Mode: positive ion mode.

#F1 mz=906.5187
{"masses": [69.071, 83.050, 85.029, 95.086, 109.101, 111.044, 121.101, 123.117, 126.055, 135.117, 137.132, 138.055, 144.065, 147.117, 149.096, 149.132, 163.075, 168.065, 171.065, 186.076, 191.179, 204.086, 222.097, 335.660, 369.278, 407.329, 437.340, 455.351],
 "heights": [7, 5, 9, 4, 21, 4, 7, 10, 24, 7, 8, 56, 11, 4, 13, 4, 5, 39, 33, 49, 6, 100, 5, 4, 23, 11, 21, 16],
 "label": ["C5H9+", "C5H7O+", "C4H5O2+", "C7H11+", "C8H13+", "C6H7O2+", "C9H13+", "C9H15+", "C6H8NO2+", "C10H15+", "C10H17+", "C7H8NO2+", "C6H10NO3+", "C11H15+", "C10H13O+", "C11H17+", "C10H11O2+", "C8H10NO3+", "C8H11O4+", "C8H12NO4+", "C14H23+", "C8H14NO5+", "C8H16NO6+", "", "C25H37O2+", "C29H43O+", "C30H45O2+", "C30H47O3+"]}
Which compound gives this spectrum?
Best ion formula, uncertain: C48H76NO15+. Estimated probability 0.70. Retention 418 s.
Chance of each structure for C48H77NO16 [M+H-H2O]+: Albiziatrioside a, CC(=O)NC1C(OC2CCC3(C)C(CCC4(C)C3CC=C3C5CC(C)(C)CCC5(C(=O)O)CCC34C)C2(C)C)OC(COC2OCC(O)C(O)C2OC2OCC(O)C(O)C2O)C(O)C1O (0.14); something else (0.86)

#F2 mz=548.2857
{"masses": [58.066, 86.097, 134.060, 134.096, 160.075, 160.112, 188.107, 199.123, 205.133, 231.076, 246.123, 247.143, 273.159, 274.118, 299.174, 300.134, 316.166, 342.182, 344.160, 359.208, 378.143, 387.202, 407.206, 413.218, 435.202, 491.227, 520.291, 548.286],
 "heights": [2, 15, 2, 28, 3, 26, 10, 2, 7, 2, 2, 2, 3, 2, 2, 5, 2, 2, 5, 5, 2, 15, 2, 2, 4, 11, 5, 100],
 "label": ["C3H8N+", "C5H12N+", "C8H8NO+", "C9H12N+", "C10H10NO+", "C11H14N+", "C12H14NO+", "C13H15N2+", "C12H17N2O+", "C12H11N2O3+", "C13H16N3O2+", "C14H19N2O2+", "C16H21N2O2+", "C14H16N3O3+", "", "C16H18N3O3+", "C17H22N3O3+", "", "C18H22N3O4+", "C19H27N4O3+ (C11H11NO2 lost)", "C21H20N3O4+ (C9H18N2O lost)", "C20H27N4O4+ (C10H11NO lost)", "C23H27N4O3+ (C7H11NO2 lost)", "C22H29N4O4+ (C8H9NO lost)", "C24H27N4O4+ (C6H11NO lost)", "C27H31N4O5+ (C3H7N lost)", "C29H38N5O4+ (CO lost)", "C30H38N5O5+ precursor"]}
Which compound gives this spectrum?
Best ion formula, uncertain: C30H38N5O5+. Estimated probability 0.51. Retention 420 s.

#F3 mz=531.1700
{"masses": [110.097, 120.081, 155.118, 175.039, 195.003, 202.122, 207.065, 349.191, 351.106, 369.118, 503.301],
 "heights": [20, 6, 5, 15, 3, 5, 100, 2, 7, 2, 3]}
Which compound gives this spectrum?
Precursor loses C12H20O10 to 207.065. Fragments with one fitting formula: 120.081 C8H10N+, 110.097 C7H12N+. No confident formula. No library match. Retention 422 s.

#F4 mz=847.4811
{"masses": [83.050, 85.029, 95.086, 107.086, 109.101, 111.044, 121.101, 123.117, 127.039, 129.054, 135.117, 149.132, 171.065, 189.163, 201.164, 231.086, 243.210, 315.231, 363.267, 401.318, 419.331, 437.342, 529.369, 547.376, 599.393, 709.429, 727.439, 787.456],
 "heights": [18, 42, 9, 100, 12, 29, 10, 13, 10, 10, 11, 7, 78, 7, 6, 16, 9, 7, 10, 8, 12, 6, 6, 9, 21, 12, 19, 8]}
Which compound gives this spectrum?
Fragments with one fitting formula: 149.132 C11H17+, 135.117 C10H15+, 127.039 C6H7O3+, 123.117 C9H15+, 121.101 C9H13+, 111.044 C6H7O2+, 109.101 C8H13+, 107.086 C8H11+, 95.086 C7H11+, 85.029 C4H5O2+, 83.050 C5H7O+. No confident formula. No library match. Retention 426 s.

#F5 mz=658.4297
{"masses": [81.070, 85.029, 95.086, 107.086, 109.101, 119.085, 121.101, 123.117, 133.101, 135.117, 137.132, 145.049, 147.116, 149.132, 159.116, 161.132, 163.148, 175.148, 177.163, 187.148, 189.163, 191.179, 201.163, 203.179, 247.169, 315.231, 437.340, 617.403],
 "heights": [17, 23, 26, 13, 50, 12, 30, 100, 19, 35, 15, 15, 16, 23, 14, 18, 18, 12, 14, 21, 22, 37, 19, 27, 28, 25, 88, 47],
 "label": ["C6H9+", "C4H5O2+", "C7H11+", "C8H11+", "C8H13+", "C9H11+", "C9H13+", "C9H15+", "C10H13+", "C10H15+", "C10H17+", "C6H9O4+", "C11H15+", "C11H17+", "C12H15+", "C12H17+", "C12H19+", "C13H19+", "C13H21+", "C14H19+", "C14H21+", "C14H23+", "C15H21+", "C15H23+", "C16H23O2+", "C21H31O2+", "C30H45O2+", "C36H57O8+ (C2H3N lost)"]}
What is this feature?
Best ion formula, uncertain: C38H60NO8+. Estimated probability 0.60. Retention 426 s.

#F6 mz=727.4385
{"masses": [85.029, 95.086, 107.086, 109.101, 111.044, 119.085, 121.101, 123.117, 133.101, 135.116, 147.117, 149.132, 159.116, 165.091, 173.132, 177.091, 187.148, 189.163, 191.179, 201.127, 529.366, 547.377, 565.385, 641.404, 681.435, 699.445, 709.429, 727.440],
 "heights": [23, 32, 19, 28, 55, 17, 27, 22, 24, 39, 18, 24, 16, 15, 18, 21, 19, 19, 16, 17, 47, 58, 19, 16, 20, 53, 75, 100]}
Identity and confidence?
Precursor loses H2O to 709.429, CO to 699.445, CH2O2 to 681.435, C6H12O6 to 547.377. Fragments with one fitting formula: 173.132 C13H17+, 159.116 C12H15+, 149.132 C11H17+, 147.117 C11H15+, 135.116 C10H15+, 133.101 C10H13+, 123.117 C9H15+, 121.101 C9H13+, 119.085 C9H11+, 111.044 C6H7O2+, 109.101 C8H13+, 107.086 C8H11+, 95.086 C7H11+, 85.029 C4H5O2+. Ranked ion formulas (unconfirmed): C37H63N2O12+, score 0.44; C42H63O10+, score 0.39; C40H64NaO10+, score 0.09. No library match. Retention 427 s.

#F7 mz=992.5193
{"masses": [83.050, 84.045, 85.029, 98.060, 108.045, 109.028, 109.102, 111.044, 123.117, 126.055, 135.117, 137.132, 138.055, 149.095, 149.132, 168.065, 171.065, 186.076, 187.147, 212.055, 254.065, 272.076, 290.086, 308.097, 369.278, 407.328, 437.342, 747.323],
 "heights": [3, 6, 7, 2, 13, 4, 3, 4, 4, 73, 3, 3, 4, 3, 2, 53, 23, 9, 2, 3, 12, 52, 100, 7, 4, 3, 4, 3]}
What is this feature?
Fragments with one fitting formula: 126.055 C6H8NO2+, 108.045 C6H6NO+, 85.029 C4H5O2+, 84.045 C4H6NO+. No confident formula. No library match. Retention 428 s.

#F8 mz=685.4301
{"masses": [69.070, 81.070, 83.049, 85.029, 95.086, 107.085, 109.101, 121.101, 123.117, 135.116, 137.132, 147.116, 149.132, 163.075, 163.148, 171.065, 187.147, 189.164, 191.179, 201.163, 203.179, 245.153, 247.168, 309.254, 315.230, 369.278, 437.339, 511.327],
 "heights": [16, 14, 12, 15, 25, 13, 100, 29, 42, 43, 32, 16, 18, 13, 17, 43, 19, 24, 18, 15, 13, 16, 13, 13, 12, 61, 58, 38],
 "label": ["C5H9+", "C6H9+", "C5H7O+", "C4H5O2+", "C7H11+", "C8H11+", "C8H13+", "C9H13+", "C9H15+", "C10H15+", "C10H17+", "C11H15+", "C11H17+", "C10H11O2+", "C12H19+", "C8H11O4+", "C14H19+", "C14H21+", "C14H23+", "C15H21+", "C15H23+", "C16H21O2+", "C16H23O2+", "", "C21H31O2+", "C25H37O2+", "C30H45O2+", "C28H47O8+ (C12H14O lost)"]}
Identity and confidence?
Best ion formula, uncertain: C40H61O9+. Estimated probability 0.78. Retention 429 s.

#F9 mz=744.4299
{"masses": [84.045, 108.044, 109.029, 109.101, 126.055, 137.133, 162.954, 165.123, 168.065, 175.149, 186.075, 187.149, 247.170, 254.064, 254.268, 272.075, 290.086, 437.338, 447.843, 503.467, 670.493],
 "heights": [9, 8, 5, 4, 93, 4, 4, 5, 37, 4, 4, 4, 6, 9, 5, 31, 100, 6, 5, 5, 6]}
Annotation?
Fragments with one fitting formula: 109.029 C6H5O2+, 108.044 C6H6NO+, 84.045 C4H6NO+. No confident formula. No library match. Retention 429 s.

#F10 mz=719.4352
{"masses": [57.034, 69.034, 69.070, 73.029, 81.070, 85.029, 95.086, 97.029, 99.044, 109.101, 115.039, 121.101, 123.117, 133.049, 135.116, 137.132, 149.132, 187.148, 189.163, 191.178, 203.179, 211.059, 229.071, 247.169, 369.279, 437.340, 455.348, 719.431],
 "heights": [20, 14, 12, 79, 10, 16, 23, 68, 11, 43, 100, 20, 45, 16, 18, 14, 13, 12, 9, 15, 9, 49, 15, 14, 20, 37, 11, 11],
 "label": ["C3H5O+", "C4H5O+", "C5H9+", "C3H5O2+", "C6H9+", "C4H5O2+", "C7H11+", "C5H5O2+", "C5H7O2+", "C8H13+", "C5H7O3+", "C9H13+", "C9H15+", "C5H9O4+", "C10H15+", "C10H17+", "C11H17+", "C14H19+", "C14H21+", "C14H23+", "C15H23+", "C10H11O5+", "C10H13O6+", "C16H23O2+", "C25H37O2+", "C30H45O2+", "", "C40H63O11+ precursor"]}
Which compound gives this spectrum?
Ion C40H63O11+, likely [M+H]+ of C40H62O11; structure open. Estimated probability 0.85. Retention 429 s.

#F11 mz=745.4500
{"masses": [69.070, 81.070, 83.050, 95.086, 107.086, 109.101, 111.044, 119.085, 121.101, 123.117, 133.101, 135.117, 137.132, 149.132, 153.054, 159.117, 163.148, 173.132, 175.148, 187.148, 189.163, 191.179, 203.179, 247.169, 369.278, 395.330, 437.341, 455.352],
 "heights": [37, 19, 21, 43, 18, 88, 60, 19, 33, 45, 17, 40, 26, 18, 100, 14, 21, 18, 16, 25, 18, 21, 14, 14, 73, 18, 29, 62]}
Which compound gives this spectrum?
Fragments with one fitting formula: 173.132 C13H17+, 163.148 C12H19+, 159.117 C12H15+, 149.132 C11H17+, 137.132 C10H17+, 135.117 C10H15+, 133.101 C10H13+, 123.117 C9H15+, 121.101 C9H13+, 119.085 C9H11+, 111.044 C6H7O2+, 109.101 C8H13+, 107.086 C8H11+, 95.086 C7H11+, 83.050 C5H7O+, 81.070 C6H9+, 69.070 C5H9+. Ranked ion formulas (unconfirmed): C42H65O11+, score 0.19. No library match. Retention 431 s.

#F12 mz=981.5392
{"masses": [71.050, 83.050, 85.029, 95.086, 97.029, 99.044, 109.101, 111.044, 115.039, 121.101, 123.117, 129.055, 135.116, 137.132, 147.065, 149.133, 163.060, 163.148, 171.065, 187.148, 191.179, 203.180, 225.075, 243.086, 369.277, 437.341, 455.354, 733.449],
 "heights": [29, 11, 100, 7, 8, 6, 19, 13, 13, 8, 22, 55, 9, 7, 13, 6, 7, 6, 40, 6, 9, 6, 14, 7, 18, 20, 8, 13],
 "label": ["C4H7O+", "C5H7O+", "C4H5O2+", "C7H11+", "C5H5O2+", "C5H7O2+", "C8H13+", "C6H7O2+", "C5H7O3+", "C9H13+", "C9H15+", "C6H9O3+", "C10H15+", "C10H17+", "C6H11O4+", "C11H17+", "C6H11O5+", "C12H19+", "C8H11O4+", "C14H19+", "C14H23+", "C15H23+", "C11H13O5+", "C11H15O6+", "C25H37O2+", "C30H45O2+", "C30H47O3+", "C41H65O11+"]}
What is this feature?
Ion C51H81O18+, likely [M+H]+ of C51H80O18; structure open. Class: Prenol lipids. Estimated probability 0.77. Retention 432 s.

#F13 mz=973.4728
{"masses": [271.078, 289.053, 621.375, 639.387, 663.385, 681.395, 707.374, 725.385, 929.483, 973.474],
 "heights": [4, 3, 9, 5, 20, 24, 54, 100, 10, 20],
 "label": ["C10H16NaO7+", "", "", "", "C38H56NaO8+", "C38H58NaO9+", "C39H56NaO10+", "C39H58NaO11+", "C48H74NaO16+ (CO2 lost)", "C49H74NaO18+ precursor"]}
Best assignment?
Best ion formula, uncertain: C49H74NaO18+. Another ion of the same compound would help confirm this. Estimated probability 0.60. Retention 435 s.

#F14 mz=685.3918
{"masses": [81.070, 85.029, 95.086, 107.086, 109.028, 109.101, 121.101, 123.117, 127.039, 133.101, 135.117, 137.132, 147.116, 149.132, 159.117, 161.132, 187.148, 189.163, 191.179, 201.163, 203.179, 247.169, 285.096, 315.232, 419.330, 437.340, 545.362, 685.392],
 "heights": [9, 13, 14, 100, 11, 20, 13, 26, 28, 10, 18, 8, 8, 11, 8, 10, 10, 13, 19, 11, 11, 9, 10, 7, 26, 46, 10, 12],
 "label": ["C6H9+", "C4H5O2+", "C7H11+", "C8H11+", "C6H5O2+", "C8H13+", "C9H13+", "C9H15+", "C6H7O3+", "C10H13+", "C10H15+", "C10H17+", "C11H15+", "C11H17+", "C12H15+", "C12H17+", "C14H19+", "C14H21+", "C14H23+", "C15H21+", "C15H23+", "C16H23O2+", "C13H17O7+", "C21H31O2+", "", "", "", "C37H58NaO10+ precursor"]}
Annotation?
Best ion formula, uncertain: C37H58NaO10+. Another ion of the same compound would help confirm this. Estimated probability 0.87. Retention 435 s.

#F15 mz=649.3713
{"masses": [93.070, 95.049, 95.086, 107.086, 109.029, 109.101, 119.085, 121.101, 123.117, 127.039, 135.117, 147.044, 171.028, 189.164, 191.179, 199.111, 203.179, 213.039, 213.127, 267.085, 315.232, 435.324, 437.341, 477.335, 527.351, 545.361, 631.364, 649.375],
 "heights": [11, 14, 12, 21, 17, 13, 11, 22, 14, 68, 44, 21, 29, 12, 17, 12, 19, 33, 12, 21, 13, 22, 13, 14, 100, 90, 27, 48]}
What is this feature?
Ranked ion formulas (unconfirmed): C39H53O8+, score 0.76; C37H54NaO8+, score 0.20. Top candidate: [M+H]+ of C39H52O8. Under C39H53O8+: main product ions: 631.364 C39H51O7+, 545.361 C36H49O4+, 527.351 C36H47O3+, 477.335 C32H45O3+, 437.341 C30H45O2+, 435.324 C30H43O2+, 315.232 C21H31O2+, 267.085 C13H15O6+, 213.127 C15H17O+, 213.039 C9H9O6+, 203.179 C15H23+, 199.111 C14H15O+, 191.179 C14H23+, 189.164 C14H21+, 171.028 C7H7O5+, 147.044 C9H7O2+, 135.117 C10H15+, 127.039 C6H7O3+, 123.117 C9H15+, 121.101 C9H13+, 119.085 C9H11+, 109.101 C8H13+, 109.029 C6H5O2+, 107.086 C8H11+, 95.086 C7H11+, 95.049 C6H7O+, 93.070 C7H9+. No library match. Retention 436 s.

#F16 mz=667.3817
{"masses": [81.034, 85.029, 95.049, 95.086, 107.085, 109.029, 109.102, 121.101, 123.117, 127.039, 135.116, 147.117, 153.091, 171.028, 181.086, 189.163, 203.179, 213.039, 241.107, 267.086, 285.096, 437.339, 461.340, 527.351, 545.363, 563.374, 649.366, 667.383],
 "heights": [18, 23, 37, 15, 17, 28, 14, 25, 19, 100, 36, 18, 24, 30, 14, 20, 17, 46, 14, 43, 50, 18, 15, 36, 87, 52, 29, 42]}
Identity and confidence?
Fragments with one fitting formula: 147.117 C11H15+, 135.116 C10H15+, 127.039 C6H7O3+, 123.117 C9H15+, 121.101 C9H13+, 109.102 C8H13+, 109.029 C6H5O2+, 107.085 C8H11+, 95.086 C7H11+, 95.049 C6H7O+, 85.029 C4H5O2+, 81.034 C5H5O+. Ranked ion formulas (unconfirmed): C37H56NaO9+, score 0.23. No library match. Retention 437 s.

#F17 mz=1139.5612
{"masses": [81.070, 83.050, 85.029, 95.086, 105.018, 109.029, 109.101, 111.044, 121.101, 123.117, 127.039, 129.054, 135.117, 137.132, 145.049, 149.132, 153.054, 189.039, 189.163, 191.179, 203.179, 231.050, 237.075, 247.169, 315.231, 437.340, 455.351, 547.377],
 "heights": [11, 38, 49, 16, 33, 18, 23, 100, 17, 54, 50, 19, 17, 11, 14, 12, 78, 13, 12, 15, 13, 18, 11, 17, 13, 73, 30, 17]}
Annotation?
Fragments with one fitting formula: 149.132 C11H17+, 137.132 C10H17+, 135.117 C10H15+, 127.039 C6H7O3+, 123.117 C9H15+, 121.101 C9H13+, 111.044 C6H7O2+, 109.101 C8H13+, 109.029 C6H5O2+, 105.018 C3H5O4+, 95.086 C7H11+, 85.029 C4H5O2+, 83.050 C5H7O+, 81.070 C6H9+. No confident formula. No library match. Retention 443 s.

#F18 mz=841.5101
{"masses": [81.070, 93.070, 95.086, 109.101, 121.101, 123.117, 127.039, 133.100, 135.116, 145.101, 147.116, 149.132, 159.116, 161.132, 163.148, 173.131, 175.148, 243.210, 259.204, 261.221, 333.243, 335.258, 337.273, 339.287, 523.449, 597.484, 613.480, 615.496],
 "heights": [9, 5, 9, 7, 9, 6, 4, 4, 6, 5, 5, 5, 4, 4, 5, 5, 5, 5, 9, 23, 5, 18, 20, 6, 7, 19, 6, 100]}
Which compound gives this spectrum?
Fragments with one fitting formula: 163.148 C12H19+, 147.116 C11H15+, 135.116 C10H15+, 123.117 C9H15+, 121.101 C9H13+, 109.101 C8H13+, 95.086 C7H11+, 93.070 C7H9+, 81.070 C6H9+. No confident formula. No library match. Retention 448 s.

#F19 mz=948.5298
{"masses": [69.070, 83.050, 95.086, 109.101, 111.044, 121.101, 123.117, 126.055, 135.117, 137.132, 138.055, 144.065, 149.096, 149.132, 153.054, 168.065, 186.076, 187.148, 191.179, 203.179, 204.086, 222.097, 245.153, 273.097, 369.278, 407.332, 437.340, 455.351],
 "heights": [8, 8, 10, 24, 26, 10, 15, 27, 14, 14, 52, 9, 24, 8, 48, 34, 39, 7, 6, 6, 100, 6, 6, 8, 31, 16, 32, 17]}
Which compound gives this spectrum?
Fragments with one fitting formula: 149.132 C11H17+, 144.065 C6H10NO3+, 137.132 C10H17+, 135.117 C10H15+, 126.055 C6H8NO2+, 123.117 C9H15+, 121.101 C9H13+, 111.044 C6H7O2+, 109.101 C8H13+, 95.086 C7H11+, 83.050 C5H7O+, 69.070 C5H9+. No confident formula. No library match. Retention 448 s.

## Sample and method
Species: Ceanothus americanus
Instrument: Orbitrap Fusion
Sample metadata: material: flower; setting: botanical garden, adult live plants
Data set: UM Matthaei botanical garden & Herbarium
